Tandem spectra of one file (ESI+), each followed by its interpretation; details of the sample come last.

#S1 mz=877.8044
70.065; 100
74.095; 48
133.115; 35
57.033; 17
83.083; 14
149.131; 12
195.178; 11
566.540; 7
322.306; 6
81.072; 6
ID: Small ions: 74.095 C4H12N+, 70.065 C4H8N+, 57.033 C3H5O+. Often a marker: 70.065 (proline immonium); isomers are possible. No confident formula. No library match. RT 32.3 min.

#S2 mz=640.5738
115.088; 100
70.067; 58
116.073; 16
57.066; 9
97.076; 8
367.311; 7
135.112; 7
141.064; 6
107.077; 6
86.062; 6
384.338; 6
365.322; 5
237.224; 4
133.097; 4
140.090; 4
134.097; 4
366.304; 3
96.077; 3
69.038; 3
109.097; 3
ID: Small ions: 135.112 C5H15N2O2+, 115.088 C5H11N2O+, 70.067 C4H8N+. Often a marker: 70.067 (proline immonium); isomers are possible. No confident formula. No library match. RT 32.3 min.

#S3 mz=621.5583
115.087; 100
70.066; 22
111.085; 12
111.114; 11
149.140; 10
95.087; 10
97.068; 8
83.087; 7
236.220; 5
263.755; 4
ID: Best ion formula, uncertain: C38H73N2O4+. This ion alone may not settle the call. RT 32.4 min.
Peaks:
- 70.066 C4H8N+
- 83.087 C6H11+
- 95.087 C7H11+
- 115.087 C5H11N2O+

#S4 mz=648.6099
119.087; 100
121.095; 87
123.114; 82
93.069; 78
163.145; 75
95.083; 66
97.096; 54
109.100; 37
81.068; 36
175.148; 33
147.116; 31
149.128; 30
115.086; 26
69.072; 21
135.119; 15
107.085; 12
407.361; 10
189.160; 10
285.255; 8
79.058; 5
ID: Small ions: 135.119 C10H15+, 115.086 C5H11N2O+, 69.072 C5H9+. No confident formula. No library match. RT 32.4 min.

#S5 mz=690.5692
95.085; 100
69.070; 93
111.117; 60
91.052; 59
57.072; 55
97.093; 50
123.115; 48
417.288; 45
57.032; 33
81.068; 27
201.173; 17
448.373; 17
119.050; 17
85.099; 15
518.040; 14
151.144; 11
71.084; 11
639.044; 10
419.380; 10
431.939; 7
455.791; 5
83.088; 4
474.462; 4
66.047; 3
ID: Small ions: 111.117 C8H15+, 71.084 C5H11+, 69.070 C5H9+, 57.072 C4H9+, 57.032 C3H5O+. No confident formula. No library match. RT 32.4 min.

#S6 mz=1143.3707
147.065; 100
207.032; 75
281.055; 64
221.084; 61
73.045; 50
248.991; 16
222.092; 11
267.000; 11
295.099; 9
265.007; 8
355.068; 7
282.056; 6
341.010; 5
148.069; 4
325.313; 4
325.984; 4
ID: Likely siloxane background ion. RT 32.5 min.

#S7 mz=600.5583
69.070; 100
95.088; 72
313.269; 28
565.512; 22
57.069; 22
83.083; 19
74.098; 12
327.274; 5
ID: Best ion formula, uncertain: C36H74NO5+. RT 32.5 min.

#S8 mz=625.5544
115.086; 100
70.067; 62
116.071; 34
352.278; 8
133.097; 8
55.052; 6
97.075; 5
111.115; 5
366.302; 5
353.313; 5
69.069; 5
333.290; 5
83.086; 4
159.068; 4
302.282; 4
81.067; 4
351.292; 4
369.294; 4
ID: C37H73N2O5+; most likely C37H72N2O5 as [M+H]+. No structure assigned. Class: Carboxylic acids and derivatives. RT 32.6 min.
Chance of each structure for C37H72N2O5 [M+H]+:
- Ornithine-containing lipid, CC(C)CCCCCCCCCCCC(=O)OC(CCCCCCCCCCCC(C)C)CC(=O)NC(CCCN)C(=O)O 0.13
- not listed 0.87
Peaks:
- 69.069 C5H9+
- 70.067 C4H8N+
- 83.086 C6H11+
- 97.075 C5H9N2+
- 115.086 C5H11N2O+
- 116.071 C5H10NO2+
- 133.097 C5H13N2O2+
- 333.290 C21H37N2O+
- 353.313 C21H41N2O2+
- 366.302 C22H40NO3+

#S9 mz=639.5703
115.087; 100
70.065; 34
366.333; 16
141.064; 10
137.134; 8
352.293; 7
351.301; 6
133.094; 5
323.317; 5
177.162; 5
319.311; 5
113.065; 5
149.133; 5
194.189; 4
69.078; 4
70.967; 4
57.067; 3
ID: C38H75N2O5+; most likely C38H74N2O5 as [M+H]+. No structure assigned. Class: Carboxylic acids and derivatives. RT 32.6 min.
Chance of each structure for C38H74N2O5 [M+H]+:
- CCCCCCCCCCCCCCCCC(=O)OC(CCCCCCCC)CCCCCCC(=O)NC(CCCN)C(=O)O 0.13
- 5-amino-2-(9-undecanoyloxydocosanoylamino)pentanoic acid, CCCCCCCCCCCCCC(CCCCCCCC(=O)NC(CCCN)C(=O)O)OC(=O)CCCCCCCCCC 0.05
- 5-amino-2-(9-decanoyloxytricosanoylamino)pentanoic acid, CCCCCCCCCCCCCCC(CCCCCCCC(=O)NC(CCCN)C(=O)O)OC(=O)CCCCCCCCC 0.04
- not listed 0.78
Peaks:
- 70.065 C4H8N+
- 115.087 C5H11N2O+
- 137.134 C10H17+
- 149.133 C11H17+
- 177.162 C13H21+
- 319.311 C21H39N2+
- 366.333 C23H44NO2+

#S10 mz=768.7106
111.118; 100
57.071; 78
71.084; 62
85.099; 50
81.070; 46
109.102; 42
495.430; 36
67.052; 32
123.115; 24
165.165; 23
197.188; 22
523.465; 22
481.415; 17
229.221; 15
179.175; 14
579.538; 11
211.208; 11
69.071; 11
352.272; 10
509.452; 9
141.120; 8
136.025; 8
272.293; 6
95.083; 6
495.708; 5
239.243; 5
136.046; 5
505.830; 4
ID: Best ion formula, uncertain: C47H94NO6+. RT 32.6 min.
Peaks:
- 57.071 C4H9+
- 69.071 C5H9+
- 71.084 C5H11+
- 81.070 C6H9+
- 109.102 C8H13+
- 111.118 C8H15+
- 123.115 C9H15+
- 165.165 C12H21+
- 197.188 C13H25O+
- 211.208 C14H27O+
- 272.293 C17H38NO+
- 352.272 C17H38NO6+
- 509.452 C32H61O4+
- 579.538 C37H71O4+ (loss of C10H23NO2)

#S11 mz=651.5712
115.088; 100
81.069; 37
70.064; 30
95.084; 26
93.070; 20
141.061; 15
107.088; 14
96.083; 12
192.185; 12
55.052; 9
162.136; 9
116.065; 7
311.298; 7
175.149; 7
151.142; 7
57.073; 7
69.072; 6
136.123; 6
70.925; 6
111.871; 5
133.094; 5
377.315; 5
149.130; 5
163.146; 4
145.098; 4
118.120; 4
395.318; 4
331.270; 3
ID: Small ions: 115.088 C5H11N2O+, 96.083 C6H10N+, 70.064 C4H8N+, 69.072 C5H9+, 55.052 C4H7+. Often a marker: 70.064 (proline immonium); isomers are possible. No confident formula. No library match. RT 32.7 min.

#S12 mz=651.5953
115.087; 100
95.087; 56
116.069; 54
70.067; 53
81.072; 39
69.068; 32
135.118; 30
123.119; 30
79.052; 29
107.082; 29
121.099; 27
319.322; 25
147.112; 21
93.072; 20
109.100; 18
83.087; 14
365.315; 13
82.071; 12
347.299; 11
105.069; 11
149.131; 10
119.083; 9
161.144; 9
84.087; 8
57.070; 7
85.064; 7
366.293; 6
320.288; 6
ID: Small ions: 135.118 C10H15+, 116.069 C5H10NO2+, 115.087 C5H11N2O+, 95.087 C7H11+, 93.072 C7H9+, 83.087 C6H11+, 81.072 C6H9+, 69.068 C5H9+, 57.070 C4H9+. No confident formula. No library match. RT 32.7 min.

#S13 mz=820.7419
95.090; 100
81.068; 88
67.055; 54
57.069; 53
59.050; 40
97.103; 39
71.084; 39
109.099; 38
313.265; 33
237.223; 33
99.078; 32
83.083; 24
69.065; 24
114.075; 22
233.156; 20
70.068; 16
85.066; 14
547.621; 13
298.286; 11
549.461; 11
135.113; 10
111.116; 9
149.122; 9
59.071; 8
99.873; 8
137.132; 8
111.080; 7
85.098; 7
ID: Best ion formula, uncertain: C51H98NO6+. RT 32.7 min.
Peaks:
- 57.069 C4H9+
- 59.050 C3H7O+
- 67.055 C5H7+
- 71.084 C5H11+
- 81.068 C6H9+
- 85.066 C5H9O+
- 97.103 C7H13+
- 111.080 C7H11O+
- 111.116 C8H15+
- 137.132 C10H17+
- 233.156 C15H21O2+
- 237.223 C16H29O+
- 547.621 C39H79+

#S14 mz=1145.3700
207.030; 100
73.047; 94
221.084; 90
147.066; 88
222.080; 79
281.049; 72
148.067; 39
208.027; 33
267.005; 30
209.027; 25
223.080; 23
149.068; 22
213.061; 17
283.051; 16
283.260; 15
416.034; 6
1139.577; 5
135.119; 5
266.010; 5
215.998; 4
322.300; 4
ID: Likely siloxane background ion. RT 32.7 min.

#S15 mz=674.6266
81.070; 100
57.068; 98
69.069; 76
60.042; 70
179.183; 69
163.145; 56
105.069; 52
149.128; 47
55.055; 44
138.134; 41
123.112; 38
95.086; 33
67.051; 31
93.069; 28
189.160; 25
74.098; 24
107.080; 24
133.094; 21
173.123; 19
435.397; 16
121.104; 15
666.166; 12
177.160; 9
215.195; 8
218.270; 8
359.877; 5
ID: Small ions: 95.086 C7H11+, 74.098 C4H12N+, 69.069 C5H9+, 57.068 C4H9+, 55.055 C4H7+. No confident formula. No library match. RT 32.9 min.

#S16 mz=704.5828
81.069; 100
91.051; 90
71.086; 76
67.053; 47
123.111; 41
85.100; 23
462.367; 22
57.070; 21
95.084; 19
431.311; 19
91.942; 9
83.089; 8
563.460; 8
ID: Small ions: 85.100 C6H13+, 71.086 C5H11+, 57.070 C4H9+. No confident formula. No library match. RT 32.9 min.

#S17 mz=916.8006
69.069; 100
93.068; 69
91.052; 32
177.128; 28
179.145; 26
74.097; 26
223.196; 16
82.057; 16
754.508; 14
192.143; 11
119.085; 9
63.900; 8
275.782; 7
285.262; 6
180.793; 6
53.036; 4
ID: Small ions: 74.097 C4H12N+, 69.069 C5H9+. No confident formula. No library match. RT 33.0 min.

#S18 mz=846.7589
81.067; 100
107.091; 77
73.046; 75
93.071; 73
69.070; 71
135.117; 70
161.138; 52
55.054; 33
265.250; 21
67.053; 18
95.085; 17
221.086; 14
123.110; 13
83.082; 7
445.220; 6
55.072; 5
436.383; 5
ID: Composition C53H100NO6+; not identified further. Some main peaks are unassigned, so the spectrum may be mixed. RT 33.0 min.

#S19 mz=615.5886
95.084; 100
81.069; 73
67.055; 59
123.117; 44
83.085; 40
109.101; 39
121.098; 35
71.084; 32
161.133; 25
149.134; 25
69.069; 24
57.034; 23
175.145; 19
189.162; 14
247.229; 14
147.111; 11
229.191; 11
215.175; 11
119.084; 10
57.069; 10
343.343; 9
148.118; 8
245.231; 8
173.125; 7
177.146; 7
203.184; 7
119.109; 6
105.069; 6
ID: Small ions: 149.134 C11H17+, 147.111 C6H15N2O2+, 123.117 C9H15+, 83.085 C6H11+, 71.084 C5H11+, 69.069 C5H9+, 67.055 C5H7+, 57.069 C4H9+, 57.034 C3H5O+. No confident formula. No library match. RT 33.1 min.

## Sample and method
Sample origin: Streptomyces sp.
Instrument: 6530A Q-TOF LC/MS
Run details: latitude and longitude as deposited: 26.59 N, 102.03 W; strain: CC228A
Data set: Mexican Actinobacterial Isolates
